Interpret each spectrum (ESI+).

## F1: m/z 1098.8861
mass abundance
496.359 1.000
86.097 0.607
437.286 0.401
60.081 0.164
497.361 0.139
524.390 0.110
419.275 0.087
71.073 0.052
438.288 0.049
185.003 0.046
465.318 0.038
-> Small ions: 86.097 C5H12N+, 60.081 C3H10N+. Commonly read as 86.097 (leucine or isoleucine immonium), though other structures fit. RT 6.0 min.

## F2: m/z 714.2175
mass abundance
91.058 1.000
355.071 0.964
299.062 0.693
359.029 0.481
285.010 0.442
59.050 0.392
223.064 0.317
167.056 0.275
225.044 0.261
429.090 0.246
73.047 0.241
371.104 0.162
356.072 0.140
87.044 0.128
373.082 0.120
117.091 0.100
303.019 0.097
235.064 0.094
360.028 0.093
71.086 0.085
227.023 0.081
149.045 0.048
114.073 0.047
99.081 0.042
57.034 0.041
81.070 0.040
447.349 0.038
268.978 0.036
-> Likely siloxane background ion. (p = 0.95). RT 6.1 min.

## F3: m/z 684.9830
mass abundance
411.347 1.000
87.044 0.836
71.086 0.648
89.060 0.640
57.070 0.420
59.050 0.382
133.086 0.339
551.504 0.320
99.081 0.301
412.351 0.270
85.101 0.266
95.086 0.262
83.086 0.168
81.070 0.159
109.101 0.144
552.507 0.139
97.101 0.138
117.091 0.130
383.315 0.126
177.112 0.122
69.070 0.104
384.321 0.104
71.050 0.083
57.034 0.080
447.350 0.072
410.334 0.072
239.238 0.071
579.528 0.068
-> Small ions: 109.101 C8H13+, 97.101 C7H13+, 89.060 C4H9O2+, 87.044 C4H7O2+, 85.101 C6H13+, 83.086 C6H11+, 81.070 C6H9+, 71.086 C5H11+, 69.070 C5H9+, 59.050 C3H7O+, 57.070 C4H9+, 57.034 C3H5O+. Commonly read as 89.060 (polyethylene glycol unit), though other structures fit. RT 6.1 min.

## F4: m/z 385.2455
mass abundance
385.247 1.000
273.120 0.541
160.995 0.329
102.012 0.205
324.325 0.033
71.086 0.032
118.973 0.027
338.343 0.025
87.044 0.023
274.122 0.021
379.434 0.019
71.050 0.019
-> C19H37N4S2+; most likely C19H36N4S2 as [M+H]+. No structure assigned. (p = 0.83). RT 6.1 min.
Chance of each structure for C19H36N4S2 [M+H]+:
  4,6-bis(octylsulfanyl)-1,3,5-triazin-2-amine, CCCCCCCCSc1nc(N)nc(SCCCCCCCC)n1: 23%
  6-(dioctylamino)-1H-1,3,5-triazine-2,4-dithione, CCCCCCCCN(CCCCCCCC)c1nc(=S)[nH]c(=S)[nH]1: 9%
  CCCCC(CC)CSc1nc(N)nc(SCC(CC)CCCC)n1 (in silico): 7%
  6-[bis(2-ethylhexyl)amino]-1H-1,3,5-triazine-2,4-dithione, CCCCC(CC)CN(CC(CC)CCCC)c1nc(=S)[nH]c(=S)[nH]1: 3%
  none of these: 58%
Assigned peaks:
  71.086 = C5H11+
  118.973 = C2H3N2S2+
  273.120 = C11H21N4S2+
  385.247 = precursor

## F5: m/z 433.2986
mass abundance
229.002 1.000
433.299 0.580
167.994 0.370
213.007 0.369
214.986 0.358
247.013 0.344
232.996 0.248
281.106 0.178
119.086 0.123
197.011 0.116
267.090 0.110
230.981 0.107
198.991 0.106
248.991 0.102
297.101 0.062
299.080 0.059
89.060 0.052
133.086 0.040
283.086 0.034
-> Best ion formula, uncertain: C26H41O5+. May be an in-source fragment. Some main peaks are unassigned, so the spectrum may be mixed. RT 6.1 min.

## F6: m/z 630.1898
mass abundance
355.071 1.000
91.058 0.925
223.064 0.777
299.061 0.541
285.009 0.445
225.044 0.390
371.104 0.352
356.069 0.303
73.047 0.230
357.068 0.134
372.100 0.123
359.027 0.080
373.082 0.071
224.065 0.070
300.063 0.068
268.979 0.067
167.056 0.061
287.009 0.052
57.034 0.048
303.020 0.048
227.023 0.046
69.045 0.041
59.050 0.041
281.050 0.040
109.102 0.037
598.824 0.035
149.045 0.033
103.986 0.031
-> Likely siloxane background ion. (p = 0.95). RT 6.1 min.

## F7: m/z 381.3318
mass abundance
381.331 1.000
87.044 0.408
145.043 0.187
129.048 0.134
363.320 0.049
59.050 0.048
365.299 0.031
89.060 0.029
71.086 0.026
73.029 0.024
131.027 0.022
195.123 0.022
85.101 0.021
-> Losses from the precursor: H2O to 363.320. Small ions: 89.060 C4H9O2+, 87.044 C4H7O2+, 85.101 C6H13+, 73.029 C3H5O2+, 71.086 C5H11+, 59.050 C3H7O+. RT 6.2 min.

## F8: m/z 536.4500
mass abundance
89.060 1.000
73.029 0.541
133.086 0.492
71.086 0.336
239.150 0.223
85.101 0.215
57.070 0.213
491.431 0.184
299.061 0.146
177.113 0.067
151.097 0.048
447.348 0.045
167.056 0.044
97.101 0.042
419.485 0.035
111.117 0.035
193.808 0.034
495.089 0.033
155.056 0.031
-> C29H62NO7+; most likely C29H58O7 as [M+NH4]+. No structure assigned. Class: Carboxylic acids and derivatives. (p = 0.87). RT 6.3 min.
Assigned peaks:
  57.070 = C4H9+
  71.086 = C5H11+
  73.029 = C3H5O2+
  85.101 = C6H13+
  97.101 = C7H13+
  151.097 = C6H15O4+
  167.056 = C5H11O6+
  239.150 = C10H23O6+
  491.431 = C28H59O6+ (loss of CH3NO)

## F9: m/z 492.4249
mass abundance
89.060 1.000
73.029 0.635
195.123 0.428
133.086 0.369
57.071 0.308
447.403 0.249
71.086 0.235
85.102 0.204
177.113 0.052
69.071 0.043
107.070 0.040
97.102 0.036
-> Best ion formula, uncertain: C27H58NO6+. (p = 0.51). RT 6.3 min.
Assigned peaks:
  57.071 = C4H9+
  69.071 = C5H9+
  71.086 = C5H11+
  73.029 = C3H5O2+
  85.102 = C6H13+
  195.123 = C8H19O5+
  447.403 = C26H55O5+ (loss of CH3NO)

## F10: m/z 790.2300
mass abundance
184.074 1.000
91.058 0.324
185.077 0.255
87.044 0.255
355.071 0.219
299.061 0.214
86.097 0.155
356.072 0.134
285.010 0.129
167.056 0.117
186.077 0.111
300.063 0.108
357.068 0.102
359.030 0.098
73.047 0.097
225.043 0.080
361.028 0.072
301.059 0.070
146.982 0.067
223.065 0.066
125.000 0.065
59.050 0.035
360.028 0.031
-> Small ions: 87.044 C4H7O2+, 86.097 C5H12N+. RT 6.4 min.

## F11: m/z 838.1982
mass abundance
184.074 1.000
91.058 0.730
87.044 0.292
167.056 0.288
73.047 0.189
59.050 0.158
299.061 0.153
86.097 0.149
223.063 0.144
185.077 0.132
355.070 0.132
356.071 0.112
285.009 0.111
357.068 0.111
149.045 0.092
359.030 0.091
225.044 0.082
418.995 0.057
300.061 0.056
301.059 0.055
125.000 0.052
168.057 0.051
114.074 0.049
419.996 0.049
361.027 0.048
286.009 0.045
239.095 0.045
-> Small ions: 87.044 C4H7O2+, 86.097 C5H12N+, 59.050 C3H7O+. RT 6.4 min.

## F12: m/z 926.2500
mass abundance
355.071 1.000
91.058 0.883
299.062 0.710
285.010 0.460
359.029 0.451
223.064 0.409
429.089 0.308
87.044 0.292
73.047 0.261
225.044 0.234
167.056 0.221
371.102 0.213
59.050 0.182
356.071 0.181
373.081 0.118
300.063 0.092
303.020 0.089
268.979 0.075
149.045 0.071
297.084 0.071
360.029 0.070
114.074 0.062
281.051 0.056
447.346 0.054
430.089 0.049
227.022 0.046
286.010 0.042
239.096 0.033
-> Likely siloxane background ion. (p = 0.95). RT 6.5 min.

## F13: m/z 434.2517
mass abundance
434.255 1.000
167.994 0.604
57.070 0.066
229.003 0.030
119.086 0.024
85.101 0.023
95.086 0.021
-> Best ion formula, uncertain: C25H40NOS2+. (p = 0.57). RT 6.5 min.
Chance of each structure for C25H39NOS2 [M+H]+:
  CCCCCCCCCCCCCCCCCC(=O)Sc1nc2ccccc2s1 (in silico): 11%
  none of these: 89%
Assigned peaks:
  57.070 = C4H9+
  119.086 = C9H11+
  167.994 = C7H6NS2+
  434.255 = precursor

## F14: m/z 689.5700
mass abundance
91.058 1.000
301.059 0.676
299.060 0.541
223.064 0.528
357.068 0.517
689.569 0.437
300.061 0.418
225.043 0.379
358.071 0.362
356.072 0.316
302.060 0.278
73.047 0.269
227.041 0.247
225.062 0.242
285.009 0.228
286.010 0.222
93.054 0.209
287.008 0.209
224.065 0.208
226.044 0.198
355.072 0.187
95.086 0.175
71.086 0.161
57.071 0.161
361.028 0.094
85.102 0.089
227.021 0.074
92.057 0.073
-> Ion formula C41H78NaO6+; adduct and structure open. This scan alone may not settle the call. Some main peaks are unassigned, so the spectrum may be mixed. RT 6.5 min.

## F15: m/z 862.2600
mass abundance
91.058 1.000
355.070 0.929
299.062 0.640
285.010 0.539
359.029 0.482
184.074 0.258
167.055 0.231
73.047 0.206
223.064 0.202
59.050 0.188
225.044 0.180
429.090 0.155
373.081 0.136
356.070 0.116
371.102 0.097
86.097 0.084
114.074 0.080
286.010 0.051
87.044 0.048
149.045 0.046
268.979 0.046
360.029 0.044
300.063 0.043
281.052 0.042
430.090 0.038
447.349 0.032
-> Likely siloxane background ion. (p = 0.95). RT 6.8 min.

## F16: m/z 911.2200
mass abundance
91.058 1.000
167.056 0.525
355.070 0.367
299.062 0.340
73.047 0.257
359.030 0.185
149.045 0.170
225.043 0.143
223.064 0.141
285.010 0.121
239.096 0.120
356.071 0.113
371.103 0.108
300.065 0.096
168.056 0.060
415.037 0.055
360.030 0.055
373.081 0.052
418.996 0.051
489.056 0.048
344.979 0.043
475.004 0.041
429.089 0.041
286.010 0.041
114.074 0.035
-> Likely siloxane background ion. (p = 0.95). RT 6.8 min.

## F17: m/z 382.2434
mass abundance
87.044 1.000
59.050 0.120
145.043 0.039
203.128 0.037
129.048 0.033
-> C17H36NO8+; most likely C17H32O8 as [M+NH4]+. No structure assigned. This scan alone may not settle the call. (p = 0.88). RT 6.9 min.
Assigned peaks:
  59.050 = C3H7O+
  87.044 = C4H7O2+

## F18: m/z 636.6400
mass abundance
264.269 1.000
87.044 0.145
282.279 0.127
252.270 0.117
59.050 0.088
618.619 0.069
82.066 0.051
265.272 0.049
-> Small ions: 87.044 C4H7O2+, 82.066 C5H8N+, 59.050 C3H7O+. Candidate ion formulas, none certain: C45H82N+ (44% of fragment height); C40H82N3O2+ (77% of fragment height). RT 6.9 min.

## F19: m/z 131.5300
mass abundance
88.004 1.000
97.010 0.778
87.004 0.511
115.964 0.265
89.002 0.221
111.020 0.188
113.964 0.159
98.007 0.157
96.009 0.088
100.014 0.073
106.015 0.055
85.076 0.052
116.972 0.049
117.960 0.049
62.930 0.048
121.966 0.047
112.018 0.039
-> No annotation. RT 7.0 min.

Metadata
Instrument: Q Exactive
Study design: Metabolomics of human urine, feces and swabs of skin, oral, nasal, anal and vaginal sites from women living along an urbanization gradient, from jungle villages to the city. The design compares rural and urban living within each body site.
Method: C18 positive ESI, Q Exactive
Run type: blank
Dataset: Amerindians UrbanizationGradient
Repository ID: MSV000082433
